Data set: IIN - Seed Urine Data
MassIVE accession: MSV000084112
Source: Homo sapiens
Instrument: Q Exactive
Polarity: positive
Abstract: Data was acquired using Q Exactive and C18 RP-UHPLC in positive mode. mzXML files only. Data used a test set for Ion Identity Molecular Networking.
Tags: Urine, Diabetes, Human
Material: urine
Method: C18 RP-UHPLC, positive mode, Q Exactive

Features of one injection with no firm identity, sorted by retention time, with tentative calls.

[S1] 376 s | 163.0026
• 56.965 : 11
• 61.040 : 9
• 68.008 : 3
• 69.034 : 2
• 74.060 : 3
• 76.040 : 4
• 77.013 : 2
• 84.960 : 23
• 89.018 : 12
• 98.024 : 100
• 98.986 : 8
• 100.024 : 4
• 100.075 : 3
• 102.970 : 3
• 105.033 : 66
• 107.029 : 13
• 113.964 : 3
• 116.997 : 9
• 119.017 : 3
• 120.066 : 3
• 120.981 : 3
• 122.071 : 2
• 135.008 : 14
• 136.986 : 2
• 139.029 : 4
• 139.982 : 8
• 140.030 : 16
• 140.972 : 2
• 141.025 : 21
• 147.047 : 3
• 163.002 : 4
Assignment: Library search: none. No formula scored well. Neutral losses: CO to 135.008. Fragments with one fitting formula: 98.024 C4H4NO2+.

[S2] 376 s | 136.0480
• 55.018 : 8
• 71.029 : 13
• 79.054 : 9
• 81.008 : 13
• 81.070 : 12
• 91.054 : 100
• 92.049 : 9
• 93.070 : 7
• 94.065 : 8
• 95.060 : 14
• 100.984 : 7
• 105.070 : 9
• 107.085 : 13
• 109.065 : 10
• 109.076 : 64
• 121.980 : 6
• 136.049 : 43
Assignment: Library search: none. No formula scored well. Fragments with one fitting formula: 81.070 C6H9+, 55.018 C3H3O+.

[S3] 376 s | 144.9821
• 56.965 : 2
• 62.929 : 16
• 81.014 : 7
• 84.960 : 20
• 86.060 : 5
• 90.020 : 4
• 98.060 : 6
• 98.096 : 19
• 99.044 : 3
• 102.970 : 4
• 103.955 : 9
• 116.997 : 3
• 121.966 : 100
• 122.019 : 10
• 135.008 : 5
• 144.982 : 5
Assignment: Reads as inorganic or metal-containing ion.

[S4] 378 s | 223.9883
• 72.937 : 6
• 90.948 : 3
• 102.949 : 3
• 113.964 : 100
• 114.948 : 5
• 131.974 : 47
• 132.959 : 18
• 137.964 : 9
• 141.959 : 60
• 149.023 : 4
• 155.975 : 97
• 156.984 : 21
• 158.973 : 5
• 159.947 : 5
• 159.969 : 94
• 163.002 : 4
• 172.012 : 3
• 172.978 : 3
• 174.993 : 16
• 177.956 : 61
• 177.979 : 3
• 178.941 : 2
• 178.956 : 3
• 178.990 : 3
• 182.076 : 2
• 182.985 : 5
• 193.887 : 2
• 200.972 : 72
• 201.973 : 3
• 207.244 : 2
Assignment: Reads as inorganic or metal-containing ion.

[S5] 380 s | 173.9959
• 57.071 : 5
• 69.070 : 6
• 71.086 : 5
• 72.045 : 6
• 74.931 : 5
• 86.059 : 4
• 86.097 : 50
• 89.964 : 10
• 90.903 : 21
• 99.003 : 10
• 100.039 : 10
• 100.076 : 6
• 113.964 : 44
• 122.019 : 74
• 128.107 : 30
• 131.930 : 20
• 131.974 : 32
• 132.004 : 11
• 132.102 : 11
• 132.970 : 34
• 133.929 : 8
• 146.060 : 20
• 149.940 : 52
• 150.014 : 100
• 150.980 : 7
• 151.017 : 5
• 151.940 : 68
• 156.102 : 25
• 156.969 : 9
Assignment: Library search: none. No formula scored well.

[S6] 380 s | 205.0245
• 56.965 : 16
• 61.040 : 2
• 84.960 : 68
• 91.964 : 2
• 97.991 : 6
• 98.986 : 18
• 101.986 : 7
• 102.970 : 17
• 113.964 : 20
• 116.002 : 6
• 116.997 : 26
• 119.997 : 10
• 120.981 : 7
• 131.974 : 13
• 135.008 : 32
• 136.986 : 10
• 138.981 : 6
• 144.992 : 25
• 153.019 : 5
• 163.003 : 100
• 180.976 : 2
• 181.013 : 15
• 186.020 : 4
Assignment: Reads as inorganic or metal-containing ion.

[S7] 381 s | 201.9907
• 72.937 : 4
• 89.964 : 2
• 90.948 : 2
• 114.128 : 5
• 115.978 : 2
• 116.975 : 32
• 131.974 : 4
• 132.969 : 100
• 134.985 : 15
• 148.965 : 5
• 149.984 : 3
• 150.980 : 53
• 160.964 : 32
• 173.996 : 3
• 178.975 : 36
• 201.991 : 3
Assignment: Reads as inorganic or metal-containing ion.

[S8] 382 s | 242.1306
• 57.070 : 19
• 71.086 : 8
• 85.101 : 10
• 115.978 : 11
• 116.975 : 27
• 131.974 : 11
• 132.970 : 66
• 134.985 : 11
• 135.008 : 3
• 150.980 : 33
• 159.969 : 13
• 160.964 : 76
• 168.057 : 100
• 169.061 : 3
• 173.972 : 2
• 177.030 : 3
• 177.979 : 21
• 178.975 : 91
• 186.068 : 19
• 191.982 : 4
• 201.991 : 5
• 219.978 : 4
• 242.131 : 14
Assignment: Tentatively threo-Dihydrobupropion, CC(NC(C)(C)C)C(O)c1cccc(Cl)c1 or a related isomer (C13H20ClNO, [M+H]+). Much of the strong signal is not assigned to this ion.

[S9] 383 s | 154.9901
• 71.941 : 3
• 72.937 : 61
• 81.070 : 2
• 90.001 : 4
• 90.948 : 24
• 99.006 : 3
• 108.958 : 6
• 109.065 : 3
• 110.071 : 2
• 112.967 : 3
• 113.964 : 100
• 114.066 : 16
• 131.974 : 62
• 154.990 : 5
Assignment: Reads as inorganic or metal-containing ion.

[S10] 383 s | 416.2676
• 54.924 : 5
• 57.070 : 9 = C4H9+
• 62.007 : 6
• 85.101 : 10 = C6H13+
• 89.060 : 100 = C4H9O2+
• 96.983 : 6
• 133.086 : 31 = C6H13O3+
• 151.097 : 64 = C6H15O4+
• 187.183 : 7
• 228.079 : 6
• 319.284 : 46 = C18H39O4+ loss of H3NO3S
Assignment: Tentatively 2-[2-(2-dodecoxyethoxy)ethoxy]ethyl hydrogen sulfate, CCCCCCCCCCCCOCCOCCOCCOS(=O)(=O)O or a related isomer (C18H38O7S, [M+NH4]+). Likely class: Organic sulfuric acids and derivatives.
Structure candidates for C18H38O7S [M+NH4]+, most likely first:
- 2-[2-(2-dodecoxyethoxy)ethoxy]ethyl hydrogen sulfate, CCCCCCCCCCCCOCCOCCOCCOS(=O)(=O)O, p=0.68
- something else, p=0.32

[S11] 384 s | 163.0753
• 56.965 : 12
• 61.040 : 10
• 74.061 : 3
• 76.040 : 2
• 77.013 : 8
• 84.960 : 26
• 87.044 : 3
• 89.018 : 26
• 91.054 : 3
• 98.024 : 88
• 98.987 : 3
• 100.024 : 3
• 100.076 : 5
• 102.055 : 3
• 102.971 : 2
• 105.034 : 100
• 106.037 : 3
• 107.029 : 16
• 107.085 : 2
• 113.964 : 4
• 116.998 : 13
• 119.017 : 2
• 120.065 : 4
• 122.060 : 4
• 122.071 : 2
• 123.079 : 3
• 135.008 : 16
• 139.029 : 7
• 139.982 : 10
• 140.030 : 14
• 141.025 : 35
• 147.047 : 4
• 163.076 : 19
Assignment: Ion formula C10H11O2+; adduct and structure open. Much of the strong signal is not assigned to this ion.

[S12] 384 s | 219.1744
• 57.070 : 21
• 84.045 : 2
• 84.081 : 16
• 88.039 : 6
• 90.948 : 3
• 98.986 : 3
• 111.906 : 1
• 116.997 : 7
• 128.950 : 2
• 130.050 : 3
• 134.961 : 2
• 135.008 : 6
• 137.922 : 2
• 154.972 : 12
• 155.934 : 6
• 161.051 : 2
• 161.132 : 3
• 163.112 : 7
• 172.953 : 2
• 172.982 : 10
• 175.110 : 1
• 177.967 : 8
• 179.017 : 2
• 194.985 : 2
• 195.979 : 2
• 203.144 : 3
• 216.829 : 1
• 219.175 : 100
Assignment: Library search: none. No formula scored well. Neutral losses: C4H8 to 163.112. Fragments with one fitting formula: 163.112 C11H15O+, 161.132 C12H17+, 57.070 C4H9+.

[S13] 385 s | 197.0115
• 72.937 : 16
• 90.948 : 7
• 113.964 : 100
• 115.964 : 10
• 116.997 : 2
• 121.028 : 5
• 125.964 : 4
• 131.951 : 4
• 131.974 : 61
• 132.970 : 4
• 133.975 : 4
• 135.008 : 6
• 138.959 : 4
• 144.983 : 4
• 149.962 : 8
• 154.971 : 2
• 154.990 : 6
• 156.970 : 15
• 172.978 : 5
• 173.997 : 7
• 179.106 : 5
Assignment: Reads as inorganic or metal-containing ion.

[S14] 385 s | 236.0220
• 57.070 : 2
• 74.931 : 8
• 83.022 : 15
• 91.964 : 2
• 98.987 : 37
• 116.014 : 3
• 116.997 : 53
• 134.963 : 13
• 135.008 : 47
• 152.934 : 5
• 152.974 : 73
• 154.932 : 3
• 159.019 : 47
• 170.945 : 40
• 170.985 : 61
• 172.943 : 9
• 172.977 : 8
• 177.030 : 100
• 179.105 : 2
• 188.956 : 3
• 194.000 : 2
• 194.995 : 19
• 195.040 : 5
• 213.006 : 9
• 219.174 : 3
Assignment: Reads as calcium adduct ion (CaC7H8N4O3+).

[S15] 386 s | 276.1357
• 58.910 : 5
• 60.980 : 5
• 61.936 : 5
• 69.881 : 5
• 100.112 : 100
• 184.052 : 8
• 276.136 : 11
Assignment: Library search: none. Formula candidates: C12H23NO4P+ (score 0.16, explains 46%). Fragments with one fitting formula: 100.112 C6H14N+.

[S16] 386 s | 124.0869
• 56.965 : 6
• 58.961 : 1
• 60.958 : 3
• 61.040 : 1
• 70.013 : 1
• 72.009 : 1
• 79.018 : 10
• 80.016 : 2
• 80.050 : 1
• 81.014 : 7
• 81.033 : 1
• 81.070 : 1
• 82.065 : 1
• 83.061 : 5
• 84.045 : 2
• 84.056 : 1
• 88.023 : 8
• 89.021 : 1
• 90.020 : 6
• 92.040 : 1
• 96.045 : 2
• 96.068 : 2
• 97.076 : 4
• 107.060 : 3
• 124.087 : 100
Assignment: Best ion formula, uncertain: C6H10N3+.
